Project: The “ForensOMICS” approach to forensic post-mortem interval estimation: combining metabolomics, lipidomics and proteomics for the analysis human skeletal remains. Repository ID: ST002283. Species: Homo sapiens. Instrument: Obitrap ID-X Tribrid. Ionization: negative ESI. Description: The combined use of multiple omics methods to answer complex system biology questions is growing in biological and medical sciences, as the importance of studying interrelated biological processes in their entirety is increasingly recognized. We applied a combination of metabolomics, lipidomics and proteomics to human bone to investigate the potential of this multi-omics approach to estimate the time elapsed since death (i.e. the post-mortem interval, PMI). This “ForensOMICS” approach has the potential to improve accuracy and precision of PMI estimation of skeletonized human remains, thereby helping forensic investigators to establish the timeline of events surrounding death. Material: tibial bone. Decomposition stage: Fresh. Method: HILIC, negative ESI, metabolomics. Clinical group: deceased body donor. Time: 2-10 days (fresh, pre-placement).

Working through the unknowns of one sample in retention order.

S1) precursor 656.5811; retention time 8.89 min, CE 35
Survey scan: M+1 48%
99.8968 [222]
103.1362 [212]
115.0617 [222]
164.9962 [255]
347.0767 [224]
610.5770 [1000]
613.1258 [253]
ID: Best ion formula, uncertain: C39H78NO6-.

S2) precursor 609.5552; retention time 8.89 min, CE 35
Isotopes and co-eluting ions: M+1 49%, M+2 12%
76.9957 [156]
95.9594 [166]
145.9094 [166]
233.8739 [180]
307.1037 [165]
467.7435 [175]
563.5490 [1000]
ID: Best ion formula, uncertain: C37H73N2O4-. Some main peaks are unassigned, so the spectrum may be mixed.

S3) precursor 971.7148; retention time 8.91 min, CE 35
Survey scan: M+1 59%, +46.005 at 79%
98.8879 [158]
101.8686 [149]
105.8747 [175]
112.1519 [190]
136.9510 [220]
140.1316 [209]
188.9100 [286]
208.8927 [260]
231.9113 [258]
279.2314 [427] = C18H31O2-
281.2472 [1000] = C18H33O2-
289.1964 [256] = C22H25-
428.8481 [268]
509.4385 [259] = C35H57O2-
511.5360 [278]
650.6546 [288]
811.6472 [307] = C51H87O7-
907.7020 [582] = C57H95O8-
921.5119 [307]
ID: Best ion formula, uncertain: C58H99O11-. This scan alone may not settle the call. Confidence 0.80.

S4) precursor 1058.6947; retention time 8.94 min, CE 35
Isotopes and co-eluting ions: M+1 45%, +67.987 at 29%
112.9849 [751] = C2H2NaO4-
116.8612 [198]
400.8756 [327]
406.4384 [343] = C28H56N-
578.5420 [347]
673.7983 [347]
836.5069 [320]
864.6669 [374]
944.7017 [1000]
ID: Best ion formula, uncertain: C54H101NNaO17-. Another ion of the same compound would help confirm this. Confidence 0.72.

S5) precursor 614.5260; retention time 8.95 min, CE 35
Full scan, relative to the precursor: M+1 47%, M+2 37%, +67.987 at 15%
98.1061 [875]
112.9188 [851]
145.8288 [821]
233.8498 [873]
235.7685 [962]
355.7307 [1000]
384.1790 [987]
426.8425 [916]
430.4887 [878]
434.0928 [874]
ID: Reads as inorganic or metal-containing ion. Confidence 0.65.

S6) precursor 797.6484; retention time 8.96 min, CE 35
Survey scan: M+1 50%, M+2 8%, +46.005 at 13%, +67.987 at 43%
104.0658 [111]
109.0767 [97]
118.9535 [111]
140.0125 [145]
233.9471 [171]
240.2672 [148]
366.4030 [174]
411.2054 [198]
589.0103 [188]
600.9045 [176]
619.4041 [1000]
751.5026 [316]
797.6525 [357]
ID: Composition C46H90N2O6P-; not identified further. Another ion of the same compound would help confirm this. Some main peaks are unassigned, so the spectrum may be mixed.

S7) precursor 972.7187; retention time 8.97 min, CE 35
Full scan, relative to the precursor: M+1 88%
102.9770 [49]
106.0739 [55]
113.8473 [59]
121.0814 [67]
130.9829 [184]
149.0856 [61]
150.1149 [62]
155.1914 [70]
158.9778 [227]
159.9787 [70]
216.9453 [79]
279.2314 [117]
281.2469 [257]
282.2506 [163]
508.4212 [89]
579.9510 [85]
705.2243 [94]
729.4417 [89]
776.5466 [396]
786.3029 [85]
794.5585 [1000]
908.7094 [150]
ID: Best ion formula, uncertain: C58H99O11-.

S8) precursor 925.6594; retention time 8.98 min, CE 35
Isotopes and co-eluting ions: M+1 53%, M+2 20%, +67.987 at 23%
112.9848 [1000] = C2H2NaO4-
168.0419 [101]
797.5630 [23]
797.6501 [839]
857.6712 [45]
ID: Best ion formula, uncertain: C49H95N2NaO10P-. Another ion of the same compound would help confirm this. Confidence 0.87.

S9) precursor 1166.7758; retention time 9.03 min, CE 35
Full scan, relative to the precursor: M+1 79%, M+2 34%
110.8755 [94]
142.8615 [121]
174.9550 [378]
184.8180 [148]
276.7684 [136]
303.8665 [151]
324.0280 [137]
690.7440 [167] = C47H96NO-
730.1533 [163]
1120.7699 [1000] = C59H110NO18-
1129.6279 [177]
ID: Best ion formula, uncertain: C60H112NO20-. Confidence 0.69.

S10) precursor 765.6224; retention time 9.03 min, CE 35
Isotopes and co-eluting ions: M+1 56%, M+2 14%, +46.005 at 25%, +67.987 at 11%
97.0652 [30]
123.0807 [64] = C8H11O-
124.1183 [28]
125.0962 [593] = C8H13O-
187.0964 [143] = C9H15O4-
203.1256 [33]
243.1222 [63] = C12H19O5-
255.2311 [312] = C16H31O2-
261.1328 [93] = C12H21O6-
283.2624 [319] = C18H35O2-
433.8025 [34]
499.3613 [344] = C28H51O7-
527.3924 [248] = C30H55O7-
611.5055 [47]
627.5183 [257] = C37H71O7-
628.5201 [294]
629.5204 [1000]
703.5356 [103]
718.5687 [46]
719.3728 [57]
719.5698 [927]
765.6205 [562] = precursor
ID: Best ion formula, uncertain: C46H85O8-. Confidence 0.58.

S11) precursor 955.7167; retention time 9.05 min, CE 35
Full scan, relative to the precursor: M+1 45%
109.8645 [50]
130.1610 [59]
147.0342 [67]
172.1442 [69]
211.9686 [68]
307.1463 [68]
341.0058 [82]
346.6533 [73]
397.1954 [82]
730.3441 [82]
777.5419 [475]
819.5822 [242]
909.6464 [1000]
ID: Best ion formula, uncertain: C58H99O10-. Another ion of the same compound would help confirm this. Some main peaks are unassigned, so the spectrum may be mixed.

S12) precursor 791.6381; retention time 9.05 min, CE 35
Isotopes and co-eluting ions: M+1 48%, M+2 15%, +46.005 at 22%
97.0652 [45] = C6H9O-
123.0807 [40] = C8H11O-
125.0963 [1000] = C8H13O-
187.0963 [229] = C9H15O4-
243.1217 [82] = C12H19O5-
255.2310 [29]
261.1328 [134] = C12H21O6-
281.2468 [584] = C18H33O2-
283.2625 [517] = C18H35O2-
284.1672 [30]
499.3598 [30]
525.3773 [493] = C30H53O7-
527.3932 [488] = C30H55O7-
527.4334 [41] = C31H59O6-
572.9709 [29]
613.3069 [31]
627.5176 [59] = C37H71O7-
655.3410 [28]
655.5488 [206] = C39H75O7-
745.4012 [122]
745.5984 [120] = C46H81O7-
791.6375 [980] = precursor
ID: Likely formula C48H88O8 ([M-H]-, ion C48H87O8-). Likely class: Glycerolipids. Confidence 0.98.

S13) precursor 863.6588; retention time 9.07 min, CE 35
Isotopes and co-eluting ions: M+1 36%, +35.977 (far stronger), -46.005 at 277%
125.0966 [457] = C8H13O-
208.9427 [334]
211.8130 [241]
247.0625 [312] = C13H11O5-
252.8937 [269]
306.1603 [263]
554.3127 [304]
727.5908 [435] = C46H79O6-
751.5457 [312]
817.6512 [1000] = C50H89O8-
829.8777 [320]
ID: Best ion formula, uncertain: C51H91O10-. This scan alone may not settle the call. Confidence 0.87.

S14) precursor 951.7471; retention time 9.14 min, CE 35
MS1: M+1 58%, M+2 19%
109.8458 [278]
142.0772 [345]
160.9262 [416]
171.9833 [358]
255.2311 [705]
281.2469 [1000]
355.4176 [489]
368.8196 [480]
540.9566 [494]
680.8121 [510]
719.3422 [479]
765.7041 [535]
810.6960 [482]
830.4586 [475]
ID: Best ion formula, uncertain: C56H101O11-. What was isolated is the M+2 isotope of that ion.

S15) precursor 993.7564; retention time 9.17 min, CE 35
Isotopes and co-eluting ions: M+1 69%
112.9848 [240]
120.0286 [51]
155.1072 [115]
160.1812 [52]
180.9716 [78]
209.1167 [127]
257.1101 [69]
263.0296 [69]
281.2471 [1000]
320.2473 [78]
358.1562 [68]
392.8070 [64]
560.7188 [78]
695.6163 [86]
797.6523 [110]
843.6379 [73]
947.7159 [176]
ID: Mass differences fit C2H6O to 947.7159. Formula: undetermined. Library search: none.
